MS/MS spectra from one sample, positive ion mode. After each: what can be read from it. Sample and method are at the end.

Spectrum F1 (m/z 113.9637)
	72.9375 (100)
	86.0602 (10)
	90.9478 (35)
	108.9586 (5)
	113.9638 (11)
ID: Reads as iron adduct ion (FeC2H4NO+). Estimated probability 0.97. tR 5.1 min.

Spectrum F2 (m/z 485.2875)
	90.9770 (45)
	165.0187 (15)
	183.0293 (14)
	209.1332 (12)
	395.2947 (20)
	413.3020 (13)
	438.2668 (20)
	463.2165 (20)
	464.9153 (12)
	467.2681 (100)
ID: The ion is C27H42NaO6+. A better scan would help confirm this. tR 5.1 min.

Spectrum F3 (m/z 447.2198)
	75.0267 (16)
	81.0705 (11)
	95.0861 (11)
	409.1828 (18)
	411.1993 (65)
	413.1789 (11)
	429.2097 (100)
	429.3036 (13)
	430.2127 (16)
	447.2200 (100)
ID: Neutral losses: H2O to 429.2097, 2 H2O to 411.1993. Low-mass fragments fit 95.0861 C7H11+, 81.0705 C6H9+. Formula candidates: C25H35O5S+ 0.40; C26H28FN4O2+ 0.31. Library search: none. tR 5.1 min.

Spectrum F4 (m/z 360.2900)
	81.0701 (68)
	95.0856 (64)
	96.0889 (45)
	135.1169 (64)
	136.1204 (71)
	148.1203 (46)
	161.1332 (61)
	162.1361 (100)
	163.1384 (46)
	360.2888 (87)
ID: Low-mass fragments fit 161.1332 C12H17+, 135.1169 C10H15+, 95.0856 C7H11+, 81.0701 C6H9+. No confident formula. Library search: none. tR 5.1 min.

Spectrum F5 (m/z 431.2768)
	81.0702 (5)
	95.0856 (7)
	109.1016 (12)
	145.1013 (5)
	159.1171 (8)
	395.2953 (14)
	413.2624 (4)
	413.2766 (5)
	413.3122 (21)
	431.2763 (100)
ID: The ion is C24H40NaO5+. Estimated probability 0.98. tR 5.1 min.
Peak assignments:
- 431.2763: C24H40NaO5+ precursor
- 159.1171: C12H15+
- 145.1013: C11H13+
- 109.1016: C8H13+
- 95.0856: C7H11+
- 81.0702: C6H9+

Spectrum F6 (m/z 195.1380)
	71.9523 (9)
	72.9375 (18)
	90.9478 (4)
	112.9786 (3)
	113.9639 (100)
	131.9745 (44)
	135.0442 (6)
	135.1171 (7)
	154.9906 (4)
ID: C12H19O2+; most likely C12H18O2 as [M+H]+. No structure assigned. Some main peaks are unassigned, so the spectrum may be mixed. tR 5.2 min.

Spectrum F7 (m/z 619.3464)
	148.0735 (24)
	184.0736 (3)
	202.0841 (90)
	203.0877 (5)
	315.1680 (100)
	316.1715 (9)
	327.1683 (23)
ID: Likely Stercobilinogen, CCC1C(=O)NC(Cc2[nH]c(Cc3[nH]c(CC4NC(=O)C(C)C4CC)c(C)c3CCC(=O)O)c(CCC(=O)O)c2C)C1C (C33H48N4O6, [M+Na]+). Estimated probability 0.77. tR 5.2 min.
Candidates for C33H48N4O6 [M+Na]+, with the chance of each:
- Stercobilinogen, CCC1C(=O)NC(Cc2[nH]c(Cc3[nH]c(CC4NC(=O)C(C)C4CC)c(C)c3CCC(=O)O)c(CCC(=O)O)c2C)C1C (0.77)
- other (0.23)
Peak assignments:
- 202.0841: C10H13NNaO2+
- 148.0735: C7H11NNaO+

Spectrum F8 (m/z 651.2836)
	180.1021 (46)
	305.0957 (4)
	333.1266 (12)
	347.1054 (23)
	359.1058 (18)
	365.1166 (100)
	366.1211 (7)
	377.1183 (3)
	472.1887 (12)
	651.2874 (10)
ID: Formula candidates: C40H40N2NaO5+ 0.27. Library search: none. tR 5.2 min.

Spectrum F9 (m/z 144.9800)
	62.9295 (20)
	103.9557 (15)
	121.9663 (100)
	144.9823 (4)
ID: Reads as inorganic or metal-containing ion. A better scan would help confirm this. Estimated probability 0.78. tR 5.2 min.

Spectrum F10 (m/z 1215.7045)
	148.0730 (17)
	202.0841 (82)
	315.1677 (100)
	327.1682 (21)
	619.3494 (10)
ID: Best ion formula, uncertain: C66H96N8NaO12+. Likely class: Tetrapyrroles and derivatives. Estimated probability 0.88. tR 5.2 min.
Candidates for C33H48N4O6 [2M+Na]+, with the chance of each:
- Stercobilinogen, CCC1C(=O)NC(Cc2[nH]c(Cc3[nH]c(CC4NC(=O)C(C)C4CC)c(C)c3CCC(=O)O)c(CCC(=O)O)c2C)C1C (0.30)
- other (0.70)
Peak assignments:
- 148.0730: C7H11NNaO+

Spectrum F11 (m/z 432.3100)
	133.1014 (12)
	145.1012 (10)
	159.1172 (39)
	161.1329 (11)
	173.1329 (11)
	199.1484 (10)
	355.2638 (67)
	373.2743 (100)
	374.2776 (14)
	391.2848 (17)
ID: Formula candidates: C26H42NO4+ 0.60. Assuming C26H42NO4+: fragment formulas: 391.2848 C24H39O4+, 373.2743 C24H37O3+, 355.2638 C24H35O2+, 199.1484 C15H19+, 173.1329 C13H17+, 161.1329 C12H17+, 159.1172 C12H15+, 145.1012 C11H13+, 133.1014 C10H13+. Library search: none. tR 5.2 min.

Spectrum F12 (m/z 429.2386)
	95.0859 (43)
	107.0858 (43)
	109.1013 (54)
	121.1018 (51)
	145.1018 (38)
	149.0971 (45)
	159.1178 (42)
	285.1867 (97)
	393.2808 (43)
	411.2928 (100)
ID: Low-mass fragments fit 159.1178 C12H15+, 149.0971 C10H13O+, 145.1018 C11H13+, 121.1018 C9H13+, 109.1013 C8H13+, 107.0858 C8H11+, 95.0859 C7H11+. No confident formula. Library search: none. tR 5.2 min.

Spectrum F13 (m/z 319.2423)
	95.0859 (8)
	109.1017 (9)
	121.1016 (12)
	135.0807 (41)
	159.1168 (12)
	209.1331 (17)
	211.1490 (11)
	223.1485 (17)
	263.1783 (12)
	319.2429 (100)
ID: Best ion formula, uncertain: C24H31+. A better scan would help confirm this. Estimated probability 0.88. tR 5.2 min.
Peak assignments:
- 319.2429: C24H31+ precursor
- 223.1485: C17H19+ loss of C7H12
- 211.1490: C16H19+
- 209.1331: C16H17+
- 159.1168: C12H15+
- 121.1016: C9H13+
- 109.1017: C8H13+
- 95.0859: C7H11+

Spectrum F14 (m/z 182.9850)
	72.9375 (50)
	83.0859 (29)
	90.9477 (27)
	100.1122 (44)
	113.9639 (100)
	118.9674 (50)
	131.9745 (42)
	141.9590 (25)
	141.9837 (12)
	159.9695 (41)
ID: Reads as inorganic or metal-containing ion. Estimated probability 0.80. tR 5.2 min.

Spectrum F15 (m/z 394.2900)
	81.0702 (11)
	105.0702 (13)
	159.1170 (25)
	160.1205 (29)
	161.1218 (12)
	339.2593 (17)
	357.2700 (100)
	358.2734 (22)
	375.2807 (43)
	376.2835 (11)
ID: Low-mass fragments fit 159.1170 C12H15+, 105.0702 C8H9+, 81.0702 C6H9+. No confident formula. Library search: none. tR 5.3 min.

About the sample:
Sample origin: Rattus norvegicus
Mass spectrometer: Q Exactive
Preparation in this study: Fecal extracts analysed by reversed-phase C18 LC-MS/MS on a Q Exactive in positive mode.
Treatment: prebiotic diet
Setting: normal light-dark cycle
Material: feces
Title: ONR Primary - Rat - fecal
Keywords: ONR, Stool, metabolomics, sleep, GNPS
